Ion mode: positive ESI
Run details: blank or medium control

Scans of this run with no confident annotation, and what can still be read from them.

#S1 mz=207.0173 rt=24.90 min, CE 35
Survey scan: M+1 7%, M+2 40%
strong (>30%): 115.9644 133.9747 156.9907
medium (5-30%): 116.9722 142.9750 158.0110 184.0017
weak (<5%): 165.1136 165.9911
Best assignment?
Likely inorganic or metal-containing ion. (p = 0.80)

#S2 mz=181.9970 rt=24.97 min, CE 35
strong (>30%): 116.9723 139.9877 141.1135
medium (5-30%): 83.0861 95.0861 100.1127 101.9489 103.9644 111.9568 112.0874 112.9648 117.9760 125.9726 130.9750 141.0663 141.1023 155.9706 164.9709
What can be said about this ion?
Reads as nickel adduct ion (NiC4H9N2ONa+). (p = 0.70) The spectrum may be mixed.

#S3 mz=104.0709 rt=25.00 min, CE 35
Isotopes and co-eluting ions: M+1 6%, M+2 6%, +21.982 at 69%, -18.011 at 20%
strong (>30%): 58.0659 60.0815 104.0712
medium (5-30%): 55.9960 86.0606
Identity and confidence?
Ion C4H10NO2+, likely [M+H]+ of C4H9NO2; structure open. (p = 0.73).
Peak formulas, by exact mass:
- 58.0659 C3H8N+
- 60.0815 C3H10N+
- 86.0606 C4H8NO+
- 104.0712 precursor

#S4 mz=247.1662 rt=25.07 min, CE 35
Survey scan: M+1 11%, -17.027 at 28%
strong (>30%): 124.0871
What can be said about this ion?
Best ion formula, uncertain: C12H19N6+. The call may need more than this one scan. (p = 0.77).
Peak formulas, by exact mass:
- 124.0871 C6H10N3+

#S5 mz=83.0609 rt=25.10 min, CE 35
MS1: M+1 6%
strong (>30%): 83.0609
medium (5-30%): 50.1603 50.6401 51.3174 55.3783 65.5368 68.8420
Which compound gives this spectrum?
Best ion formula, uncertain: C4H7N2+. Another ion of the same compound would help confirm this.

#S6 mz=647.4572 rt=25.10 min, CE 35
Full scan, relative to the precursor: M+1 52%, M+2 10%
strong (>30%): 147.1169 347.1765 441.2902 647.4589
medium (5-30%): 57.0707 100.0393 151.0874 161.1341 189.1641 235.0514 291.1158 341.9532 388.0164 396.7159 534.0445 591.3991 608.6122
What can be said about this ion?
[M+H]+ of C42H63O3P; best candidate, uncertain: Irgafos 168, CC(C)(C)c1ccc(OP(Oc2ccc(C(C)(C)C)cc2C(C)(C)C)Oc2ccc(C(C)(C)C)cc2C(C)(C)C)c(C(C)(C)C)c1. Class: Benzene and substituted derivatives. (p = 0.59).
Ranked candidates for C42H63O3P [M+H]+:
- Irgafos 168, CC(C)(C)c1ccc(OP(Oc2ccc(C(C)(C)C)cc2C(C)(C)C)Oc2ccc(C(C)(C)C)cc2C(C)(C)C)c(C(C)(C)C)c1 59%
- tris(3,5-ditert-butylphenyl) phosphite, CC(C)(C)c1cc(OP(Oc2cc(C(C)(C)C)cc(C(C)(C)C)c2)Oc2cc(C(C)(C)C)cc(C(C)(C)C)c2)cc(C(C)(C)C)c1 4%
- something else 37%
Peak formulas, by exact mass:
- 57.0707 C4H9+
- 147.1169 C11H15+
- 161.1341 C12H17+
- 189.1641 C14H21+
- 235.0514 C12H12O3P+
- 347.1765 C20H28O3P+
- 591.3991 C38H56O3P+
- 647.4589 precursor

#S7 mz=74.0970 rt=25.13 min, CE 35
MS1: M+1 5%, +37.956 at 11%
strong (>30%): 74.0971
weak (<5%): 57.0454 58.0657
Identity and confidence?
Best ion formula, uncertain: C4H12N+. This scan alone may not settle the call. (p = 0.81).
Ranked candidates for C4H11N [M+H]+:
- N-Butylamine, CCCCN 25%
- Isobutylamine, CC(C)CN 14%
- Sec-Butylamine, CCC(C)N 6%
- Diethylamine, CCNCC 4%
- Tert-Butylamine, CC(C)(C)N 3%
- something else 48%
Peak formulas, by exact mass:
- 58.0657 C3H8N+
- 74.0971 precursor

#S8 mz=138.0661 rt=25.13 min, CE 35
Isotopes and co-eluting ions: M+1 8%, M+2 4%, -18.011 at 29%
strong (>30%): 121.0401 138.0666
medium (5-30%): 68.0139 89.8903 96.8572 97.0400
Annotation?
Best ion formula, uncertain: C6H8N3O+. (p = 0.89).
Peak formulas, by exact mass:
- 68.0139 C3H2NO+
- 97.0400 C4H5N2O+
- 121.0401 C6H5N2O+
- 138.0666 precursor
